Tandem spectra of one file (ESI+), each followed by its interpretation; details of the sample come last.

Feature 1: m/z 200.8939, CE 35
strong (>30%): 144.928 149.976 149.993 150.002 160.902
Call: Tentative composition C5Cl2NaOS+. A better scan would help confirm this. Much of the strong signal is not assigned to this ion. Retention time: 7.7 min.

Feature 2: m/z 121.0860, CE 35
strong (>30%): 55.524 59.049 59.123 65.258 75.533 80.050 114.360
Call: Composition C5H13O3+; not identified further. A better scan would help confirm this. Much of the strong signal is not assigned to this ion. Retention time: 7.7 min.

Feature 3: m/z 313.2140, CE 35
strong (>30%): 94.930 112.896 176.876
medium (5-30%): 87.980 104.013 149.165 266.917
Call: Composition C16H34KO3+; not identified further. This ion alone may not settle the call. Much of the strong signal is not assigned to this ion. Retention time: 7.7 min.

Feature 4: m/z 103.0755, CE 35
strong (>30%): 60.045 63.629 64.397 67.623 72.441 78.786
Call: Composition C5H11O2+; not identified further. A better scan would help confirm this. Much of the strong signal is not assigned to this ion. Retention time: 7.7 min.

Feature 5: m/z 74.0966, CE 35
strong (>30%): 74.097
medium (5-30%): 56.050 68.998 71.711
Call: Composition C4H12N+; not identified further. A better scan would help confirm this. Retention time: 7.7 min.

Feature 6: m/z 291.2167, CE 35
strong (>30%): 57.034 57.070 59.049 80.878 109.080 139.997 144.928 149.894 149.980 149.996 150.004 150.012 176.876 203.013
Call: Tentative composition C15H31O5+. Much of the strong signal is not assigned to this ion. Retention time: 7.7 min.

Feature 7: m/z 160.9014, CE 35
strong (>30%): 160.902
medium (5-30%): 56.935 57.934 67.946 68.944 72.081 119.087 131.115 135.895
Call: Reads as inorganic or metal-containing ion. Retention time: 7.7 min.

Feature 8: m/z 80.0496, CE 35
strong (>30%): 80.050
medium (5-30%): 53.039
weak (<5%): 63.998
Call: Composition C5H6N+; not identified further. Retention time: 7.7 min.
Fragment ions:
80.050 C5H6N+ precursor
53.039 C4H5+ (loss of HCN)

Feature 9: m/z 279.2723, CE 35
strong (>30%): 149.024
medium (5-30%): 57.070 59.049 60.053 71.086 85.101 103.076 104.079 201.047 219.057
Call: Composition C15H36NO3+; not identified further. What was isolated is the M+1 isotope of that ion. The spectrum may be mixed. Retention time: 7.7 min.

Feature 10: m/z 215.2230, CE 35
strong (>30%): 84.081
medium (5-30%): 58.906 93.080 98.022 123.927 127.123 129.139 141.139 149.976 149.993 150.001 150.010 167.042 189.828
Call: C11H27N4+; most likely C11H26N4 as [M+H]+. No structure assigned. Likely class: Organonitrogen compounds. A better scan would help confirm this. Retention time: 7.7 min.
Chance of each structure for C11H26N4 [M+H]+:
C=NCCCNCCCCNCCCN: 20%
1,4,8,12-tetrazacyclopentadecane, C1CNCCCNCCNCCCNC1: 6%
1,4,7,11-tetrazacyclopentadecane, C1CCNCCNCCNCCCNC1: 3%
not listed: 71%
Fragment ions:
141.139 C8H17N2+ (loss of C3H10N2)
129.139 C7H17N2+ (loss of C4H10N2)
127.123 C7H15N2+ (loss of C4H12N2)
84.081 C5H10N+ (loss of C6H17N3)

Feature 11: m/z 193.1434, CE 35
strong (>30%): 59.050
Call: Composition C9H21O4+; not identified further. Retention time: 7.7 min.
Fragment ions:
59.050 C3H7O+ (loss of C6H14O3)

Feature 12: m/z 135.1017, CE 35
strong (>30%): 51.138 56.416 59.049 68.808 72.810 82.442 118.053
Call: Composition C6H15O3+; not identified further. A better scan would help confirm this. Much of the strong signal is not assigned to this ion. Retention time: 7.7 min.

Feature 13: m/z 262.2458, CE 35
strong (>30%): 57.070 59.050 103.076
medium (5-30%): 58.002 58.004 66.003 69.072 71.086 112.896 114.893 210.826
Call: C15H33O3+; most likely C15H32O3 as [M+H]+. No structure assigned. Likely class: Organooxygen compounds. What was isolated is the M+1 isotope of that ion. Retention time: 7.7 min.

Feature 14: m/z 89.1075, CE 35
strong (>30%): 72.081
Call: C4H13N2+; most likely C4H12N2 as [M+H]+. No structure assigned. Likely class: Organonitrogen compounds. Retention time: 7.7 min.
Chance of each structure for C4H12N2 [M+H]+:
Putrescine, NCCCCN: 37%
N-Ethylethylenediamine, CCNCCN: 6%
1-N'-ethylethane-1,1-diamine, CCNC(C)N: 4%
not listed: 53%
Fragment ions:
72.081 C4H10N+ (loss of NH3)

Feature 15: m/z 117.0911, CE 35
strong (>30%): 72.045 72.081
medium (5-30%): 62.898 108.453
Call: C6H13O2+; most likely C6H12O2 as [M+H]+. No structure assigned. Much of the strong signal is not assigned to this ion. Retention time: 7.7 min.

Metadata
Species: Vibrio cholerae
Acquired on: Thermo Fusion Orbitrap
Method: hilic pos
Material: bacterial cells
Strain: N16961 background
Dataset: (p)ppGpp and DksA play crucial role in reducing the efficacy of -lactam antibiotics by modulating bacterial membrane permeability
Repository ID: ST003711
